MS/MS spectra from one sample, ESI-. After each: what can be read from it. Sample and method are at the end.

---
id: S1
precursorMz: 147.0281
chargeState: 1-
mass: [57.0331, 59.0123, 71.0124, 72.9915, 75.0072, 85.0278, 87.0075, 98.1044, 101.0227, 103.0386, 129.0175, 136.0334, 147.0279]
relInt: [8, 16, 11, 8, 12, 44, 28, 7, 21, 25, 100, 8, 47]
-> Tentative composition C5H7O5-. This scan alone may not settle the call. Retention 11.6 min. Energy setting: 35.

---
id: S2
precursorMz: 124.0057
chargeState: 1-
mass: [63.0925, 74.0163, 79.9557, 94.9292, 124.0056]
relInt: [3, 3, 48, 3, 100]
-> Reads as inorganic or metal-containing ion. Retention 11.1 min. Energy setting: 35.

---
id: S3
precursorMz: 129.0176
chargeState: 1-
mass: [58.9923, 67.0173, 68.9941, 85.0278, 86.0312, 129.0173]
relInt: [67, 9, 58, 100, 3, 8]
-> Tentative composition C5H5O4-. This ion alone may not settle the call. The spectrum may be mixed. Retention 11.6 min. Energy setting: 35.

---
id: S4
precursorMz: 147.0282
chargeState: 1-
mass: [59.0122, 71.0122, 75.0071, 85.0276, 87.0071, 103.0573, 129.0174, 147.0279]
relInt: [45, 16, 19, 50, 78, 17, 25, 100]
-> Losses from the precursor: H2O to 129.0174, C2H4O2 to 87.0071. No confident formula. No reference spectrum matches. Retention 11.1 min. Energy setting: 35.

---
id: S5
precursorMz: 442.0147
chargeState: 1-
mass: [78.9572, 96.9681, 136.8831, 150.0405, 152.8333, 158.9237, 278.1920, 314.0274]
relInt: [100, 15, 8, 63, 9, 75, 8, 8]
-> [M-H]- of C10H15N5O11P2, probably Guanosine diphosphate, Nc1nc(=O)c2ncn(C3OC(COP(=O)(O)OP(=O)(O)O)C(O)C3O)c2[nH]1. Much of the strong signal is not assigned to this ion. Retention 11.3 min. Energy setting: 35.

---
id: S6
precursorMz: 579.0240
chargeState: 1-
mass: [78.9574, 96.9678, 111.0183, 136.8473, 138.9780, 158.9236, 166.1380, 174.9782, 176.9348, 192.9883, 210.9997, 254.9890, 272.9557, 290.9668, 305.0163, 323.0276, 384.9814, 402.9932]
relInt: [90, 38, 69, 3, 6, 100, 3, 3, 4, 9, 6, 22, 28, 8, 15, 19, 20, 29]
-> Likely Uridine 5'-diphosphoglucuronic acid, O=C(O)C1OC(OP(=O)(O)OP(=O)(O)OCC2OC(n3ccc(=O)[nH]c3=O)C(O)C2O)C(O)C(O)C1O or a close isomer (C15H22N2O18P2, [M-H]-). Much of the strong signal is not assigned to this ion. Retention 11.7 min. Energy setting: 35.

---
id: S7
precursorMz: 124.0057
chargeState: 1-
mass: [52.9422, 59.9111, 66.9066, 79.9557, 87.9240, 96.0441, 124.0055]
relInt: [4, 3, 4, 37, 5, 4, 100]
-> Reads as inorganic or metal-containing ion. Retention 11.6 min. Energy setting: 35.

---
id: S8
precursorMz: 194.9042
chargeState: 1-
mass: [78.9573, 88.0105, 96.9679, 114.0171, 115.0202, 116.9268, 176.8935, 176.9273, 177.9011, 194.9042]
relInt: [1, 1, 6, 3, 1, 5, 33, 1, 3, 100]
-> Reads as inorganic or metal-containing ion. Retention 11.7 min. Energy setting: 35.

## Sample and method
Organism or sample type: Mus musculus
Instrument: Thermo Q Exactive Orbitrap
Sample: material: fetal brain; genotype: wild type dam; treatment: 13C-glucose infusion of dam for 3 hours; health: normal pregnancy (euglycemic); time: embryonic day 18
Project: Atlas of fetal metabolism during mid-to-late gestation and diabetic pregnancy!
